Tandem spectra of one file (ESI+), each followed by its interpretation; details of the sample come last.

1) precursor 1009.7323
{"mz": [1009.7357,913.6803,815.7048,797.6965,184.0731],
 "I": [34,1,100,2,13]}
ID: Best ion formula, uncertain: C60H102N2O8P+. This scan alone may not settle the call. RT = 495 s.
Peak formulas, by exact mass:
184.0731: C5H15NO4P+
1009.7357: precursor

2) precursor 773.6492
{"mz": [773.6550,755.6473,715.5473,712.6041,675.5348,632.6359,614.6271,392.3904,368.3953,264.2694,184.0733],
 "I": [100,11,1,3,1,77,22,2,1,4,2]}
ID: A weak lead: PE-Cer 42:1;O2, C44H89N2O6P, [M+H]+. RT = 498 s.
Peak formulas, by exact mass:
264.2694: C18H34N+
614.6271: C42H80NO+ (C2H10NO5P lost)
632.6359: C42H82NO2+ (C2H8NO4P lost)
755.6473: C44H88N2O5P+ (H2O lost)
773.6550: precursor

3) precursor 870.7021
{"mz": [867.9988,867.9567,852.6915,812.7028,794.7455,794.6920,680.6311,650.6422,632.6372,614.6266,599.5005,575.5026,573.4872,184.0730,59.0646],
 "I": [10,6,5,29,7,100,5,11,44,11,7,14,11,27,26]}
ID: Composition C50H97NO8P+; not identified further. RT = 502 s

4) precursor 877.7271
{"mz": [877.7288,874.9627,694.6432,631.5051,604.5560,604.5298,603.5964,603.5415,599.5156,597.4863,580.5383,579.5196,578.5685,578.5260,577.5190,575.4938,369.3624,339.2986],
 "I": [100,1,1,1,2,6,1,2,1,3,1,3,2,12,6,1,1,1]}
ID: Best ion formula, uncertain: C57H97O6+. RT = 510 s.
Peak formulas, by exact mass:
577.5190: C37H69O4+
579.5196: C40H67O2+
597.4863: C39H65O4+
599.5156: C43H67O+
631.5051: C43H67O3+
877.7288: precursor

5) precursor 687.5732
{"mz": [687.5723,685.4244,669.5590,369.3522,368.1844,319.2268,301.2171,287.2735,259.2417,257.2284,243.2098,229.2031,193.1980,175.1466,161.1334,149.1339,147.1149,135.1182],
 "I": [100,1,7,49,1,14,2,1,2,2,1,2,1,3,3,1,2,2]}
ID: Mass differences fit H2O to 669.5590. By mass alone: 161.1334 C12H17+. RT = 511 s

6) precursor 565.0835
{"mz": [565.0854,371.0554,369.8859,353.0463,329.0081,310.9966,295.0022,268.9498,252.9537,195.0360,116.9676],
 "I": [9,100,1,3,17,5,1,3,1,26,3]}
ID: Tentative formulas, best first: C16H27N2O16P2+ (94% of fragment height). RT = 518 s

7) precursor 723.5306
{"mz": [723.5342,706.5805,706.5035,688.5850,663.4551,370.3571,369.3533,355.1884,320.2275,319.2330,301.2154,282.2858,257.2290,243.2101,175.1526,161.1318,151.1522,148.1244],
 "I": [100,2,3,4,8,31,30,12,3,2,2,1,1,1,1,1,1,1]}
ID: Mass differences fit NH3 to 706.5035. Tentative formulas, best first: C39H71N4O8+ (76% of fragment height). RT = 519 s

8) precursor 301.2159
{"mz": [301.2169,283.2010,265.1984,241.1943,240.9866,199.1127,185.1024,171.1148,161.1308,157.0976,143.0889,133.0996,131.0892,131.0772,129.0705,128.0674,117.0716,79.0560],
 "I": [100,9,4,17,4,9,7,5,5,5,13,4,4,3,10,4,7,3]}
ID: Best ion formula, uncertain: C20H29O2+. RT = 523 s

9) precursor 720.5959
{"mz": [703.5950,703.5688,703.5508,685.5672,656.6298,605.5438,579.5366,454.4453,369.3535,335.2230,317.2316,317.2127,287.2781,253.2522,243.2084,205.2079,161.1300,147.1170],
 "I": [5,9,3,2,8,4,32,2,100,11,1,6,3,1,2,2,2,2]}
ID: [M+NH4]+ of C47H74O4; best candidate, uncertain: CCCCCC(O)C=CC1C(=O)C=CC1CC=CCCCC(=O)OC1CCC2(C)C(=CCC3C2CCC2(C)C(C(C)CCCC(C)C)CCC32)C1. RT = 527 s.
Candidates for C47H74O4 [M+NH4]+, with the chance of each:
CCCCCC(O)C=CC1C(=O)C=CC1CC=CCCCC(=O)OC1CCC2(C)C(=CCC3C2CCC2(C)C(C(C)CCCC(C)C)CCC32)C1, p=60%
something else, p=40%
Peak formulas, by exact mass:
317.2127: C20H29O3+
335.2230: C20H31O4+
369.3535: C27H45+
579.5366: C37H71O4+ (C10H7N lost)
703.5688: C47H75O4+ (NH3 lost)

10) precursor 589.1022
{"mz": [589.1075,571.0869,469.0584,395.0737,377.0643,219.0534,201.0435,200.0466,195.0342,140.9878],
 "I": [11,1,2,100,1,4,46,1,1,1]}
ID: Tentative formulas, best first: C14H31NaO21P+ (100% of fragment height). RT = 534 s

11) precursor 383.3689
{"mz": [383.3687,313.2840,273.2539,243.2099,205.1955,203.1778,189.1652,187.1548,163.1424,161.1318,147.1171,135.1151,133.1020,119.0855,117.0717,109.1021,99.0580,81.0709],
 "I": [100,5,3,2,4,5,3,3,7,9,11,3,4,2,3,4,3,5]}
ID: Best ion formula, uncertain: C28H47+. RT = 536 s.
Peak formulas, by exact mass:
81.0709: C6H9+
109.1021: C8H13+
119.0855: C9H11+
133.1020: C10H13+
147.1171: C11H15+
161.1318: C12H17+
189.1652: C14H21+ (C14H26 lost)
205.1955: C15H25+ (C13H22 lost)
243.2099: C18H27+ (C10H20 lost)
383.3687: precursor

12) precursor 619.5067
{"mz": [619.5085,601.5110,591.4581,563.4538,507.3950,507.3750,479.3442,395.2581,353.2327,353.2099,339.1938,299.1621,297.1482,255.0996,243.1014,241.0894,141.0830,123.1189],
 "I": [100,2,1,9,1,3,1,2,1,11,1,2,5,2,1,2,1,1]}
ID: Tentative formulas, best first: C37H67N2O5+ (74% of fragment height). RT = 546 s

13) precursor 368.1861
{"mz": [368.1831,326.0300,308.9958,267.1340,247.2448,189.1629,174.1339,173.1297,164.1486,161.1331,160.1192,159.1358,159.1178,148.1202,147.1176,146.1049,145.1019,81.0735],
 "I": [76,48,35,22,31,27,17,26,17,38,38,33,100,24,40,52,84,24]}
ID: Best ion formula, uncertain: C22H26NO4+. RT = 554 s

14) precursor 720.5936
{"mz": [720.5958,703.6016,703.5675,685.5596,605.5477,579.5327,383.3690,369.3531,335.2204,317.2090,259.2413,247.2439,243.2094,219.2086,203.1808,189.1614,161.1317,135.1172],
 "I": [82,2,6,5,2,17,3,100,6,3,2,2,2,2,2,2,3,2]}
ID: [M+NH4]+ of C47H74O4; best candidate, uncertain: CCCCCC(O)C=CC1C(=O)C=CC1CC=CCCCC(=O)OC1CCC2(C)C(=CCC3C2CCC2(C)C(C(C)CCCC(C)C)CCC32)C1. Class: Steroids and steroid derivatives. RT = 557 s.
Candidates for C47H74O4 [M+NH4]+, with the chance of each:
CCCCCC(O)C=CC1C(=O)C=CC1CC=CCCCC(=O)OC1CCC2(C)C(=CCC3C2CCC2(C)C(C(C)CCCC(C)C)CCC32)C1, p=61%
something else, p=39%
Peak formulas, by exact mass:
335.2204: C20H31O4+
369.3531: C27H45+
579.5327: C37H71O4+ (C10H7N lost)
685.5596: C47H73O3+ (H2O + NH3 lost)
703.5675: C47H75O4+ (NH3 lost)
720.5958: precursor

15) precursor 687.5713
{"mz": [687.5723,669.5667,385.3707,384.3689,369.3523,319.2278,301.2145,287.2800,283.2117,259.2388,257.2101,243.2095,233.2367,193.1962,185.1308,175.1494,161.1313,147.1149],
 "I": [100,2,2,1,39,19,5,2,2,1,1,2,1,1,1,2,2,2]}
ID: Probably CE 18:2;O, C45H76O3, as [M+Na]+. Another ion of the same compound would help confirm this. RT = 559 s.
Peak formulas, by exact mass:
175.1494: C13H19+
385.3707: C24H49O3+
687.5723: precursor

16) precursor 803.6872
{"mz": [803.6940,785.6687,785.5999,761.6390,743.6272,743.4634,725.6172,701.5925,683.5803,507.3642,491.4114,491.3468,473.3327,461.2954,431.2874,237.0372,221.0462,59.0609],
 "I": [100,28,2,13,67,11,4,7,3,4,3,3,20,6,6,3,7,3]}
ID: Best ion formula, uncertain: C49H91N2O6+. Another ion of the same compound would help confirm this. RT = 559 s.
Peak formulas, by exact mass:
59.0609: C2H7N2+
221.0462: C11H9O5+
491.4114: C31H55O4+
725.6172: C46H81N2O4+ (C3H10O2 lost)
743.6272: C46H83N2O5+ (C3H8O lost)
761.6390: C46H85N2O6+ (C3H6 lost)
803.6940: precursor

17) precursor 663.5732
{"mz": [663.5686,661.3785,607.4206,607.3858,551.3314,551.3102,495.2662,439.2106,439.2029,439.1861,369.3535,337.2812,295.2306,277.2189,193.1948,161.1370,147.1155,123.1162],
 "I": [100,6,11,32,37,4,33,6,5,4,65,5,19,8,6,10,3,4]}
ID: Likely formula C45H74O3 ([M+H]+, ion C45H75O3+). RT = 566 s

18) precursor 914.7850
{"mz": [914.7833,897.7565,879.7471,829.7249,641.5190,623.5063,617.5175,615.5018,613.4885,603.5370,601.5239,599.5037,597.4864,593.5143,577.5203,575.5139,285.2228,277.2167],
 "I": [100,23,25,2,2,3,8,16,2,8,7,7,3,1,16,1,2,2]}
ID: Best ion formula, uncertain: C57H104NO7+. RT = 568 s.
Peak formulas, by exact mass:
277.2167: C18H29O2+
285.2228: C20H29O+
577.5203: C37H69O4+
593.5143: C37H69O5+
597.4864: C39H65O4+
599.5037: C39H67O4+
601.5239: C39H69O4+
603.5370: C39H71O4+
613.4885: C39H65O5+
615.5018: C39H67O5+
617.5175: C39H69O5+
641.5190: C41H69O5+
829.7249: C53H97O6+ (C4H7NO lost)
879.7471: C57H99O6+ (H2O + NH3 lost)
897.7565: C57H101O7+ (NH3 lost)
914.7833: precursor

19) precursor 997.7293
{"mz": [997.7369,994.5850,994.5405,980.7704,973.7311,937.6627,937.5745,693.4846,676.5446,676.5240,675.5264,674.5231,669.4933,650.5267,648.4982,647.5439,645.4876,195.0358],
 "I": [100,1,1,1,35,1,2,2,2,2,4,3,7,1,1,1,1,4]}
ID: Best ion formula, uncertain: C65H98NaO6+. RT = 593 s.
Peak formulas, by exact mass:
669.4933: C45H65O4+
937.6627: C62H90NaO5+ (C3H8O lost)
997.7369: precursor

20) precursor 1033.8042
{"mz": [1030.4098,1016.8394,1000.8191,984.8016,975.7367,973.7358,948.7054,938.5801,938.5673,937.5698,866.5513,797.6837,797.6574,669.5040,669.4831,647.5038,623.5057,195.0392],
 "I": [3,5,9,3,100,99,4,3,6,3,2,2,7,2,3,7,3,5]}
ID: Best ion formula, uncertain: C67H105N2O6+. Another ion of the same compound would help confirm this. RT = 593 s.
Peak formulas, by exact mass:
195.0392: C8H7N2O4+

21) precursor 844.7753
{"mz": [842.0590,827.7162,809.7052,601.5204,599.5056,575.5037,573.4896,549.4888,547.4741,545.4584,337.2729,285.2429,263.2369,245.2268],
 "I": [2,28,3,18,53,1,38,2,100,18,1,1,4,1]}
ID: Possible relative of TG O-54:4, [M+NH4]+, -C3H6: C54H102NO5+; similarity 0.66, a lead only. RT = 595 s

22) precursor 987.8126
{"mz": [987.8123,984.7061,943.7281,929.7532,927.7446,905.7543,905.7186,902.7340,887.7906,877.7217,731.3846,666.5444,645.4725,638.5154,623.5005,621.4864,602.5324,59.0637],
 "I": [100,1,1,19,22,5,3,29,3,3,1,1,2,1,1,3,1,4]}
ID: Best ion formula, uncertain: C63H107N2O6+. Another ion of the same compound would help confirm this. RT = 613 s.
Peak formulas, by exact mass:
638.5154: C41H68NO4+
666.5444: C43H72NO4+
902.7340: C62H96NO3+ (CH11NO3 lost)
927.7446: C61H99O6+ (C2H8N2 lost)
987.8123: precursor

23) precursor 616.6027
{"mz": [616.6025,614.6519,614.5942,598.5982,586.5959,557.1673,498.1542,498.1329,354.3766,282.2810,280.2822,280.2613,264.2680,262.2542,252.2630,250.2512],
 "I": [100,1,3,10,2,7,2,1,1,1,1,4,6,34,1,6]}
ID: Likely formula C41H79NO3 ([M+H-H2O]+, ion C41H78NO2+). RT = 614 s.
Peak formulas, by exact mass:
262.2542: C18H32N+
264.2680: C18H34N+
586.5959: C40H76NO+ (CH2O lost)
598.5982: C41H76NO+ (H2O lost)
616.6025: precursor

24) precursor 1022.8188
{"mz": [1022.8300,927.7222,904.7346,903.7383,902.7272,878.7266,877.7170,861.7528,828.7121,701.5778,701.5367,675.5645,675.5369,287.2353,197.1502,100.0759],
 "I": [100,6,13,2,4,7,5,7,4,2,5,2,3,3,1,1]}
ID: Best ion formula, uncertain: C67H108NO6+. RT = 615 s.
Peak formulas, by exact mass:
287.2353: C20H31O+
675.5369: C45H71O4+
701.5778: C44H77O6+
828.7121: C52H94NO6+ (C15H14 lost)
861.7528: C61H97O2+ (C6H11NO4 lost)
878.7266: C56H96NO6+ (C11H12 lost)
902.7272: C58H96NO6+ (C9H12 lost)
927.7222: C64H95O4+ (C3H13NO2 lost)
1022.8300: precursor

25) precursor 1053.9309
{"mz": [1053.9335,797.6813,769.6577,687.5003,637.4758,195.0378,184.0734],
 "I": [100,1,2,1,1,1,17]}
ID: Likely formula C63H125N2O7P ([M+H]+, ion C63H126N2O7P+). RT = 616 s.
Candidates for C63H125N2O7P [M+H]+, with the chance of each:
CCCCCCCCCCCCCC=CC(OC(=O)CCCCCCCCCCCCCCC)C(COP(=O)([O-])OCC[N+](C)(C)C)NC(=O)CCCCCCCCCCCCCCCCCCCCCCC, p=10%
CCCCCCCCCCCC=CC(OC(=O)CCCCCCCCCCCCCCC)C(COP(=O)([O-])OCC[N+](C)(C)C)NC(=O)CCCCCCCCCCCCCCCCCCCCCCCCC, p=4%
something else, p=86%
Peak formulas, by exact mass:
184.0734: C5H15NO4P+
769.6577: C45H90N2O5P+
797.6813: C48H94O6P+
1053.9335: precursor

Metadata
Study organism: Homo sapiens/Rattus norvegicus
This injection: method: QTOF positive mode
Study: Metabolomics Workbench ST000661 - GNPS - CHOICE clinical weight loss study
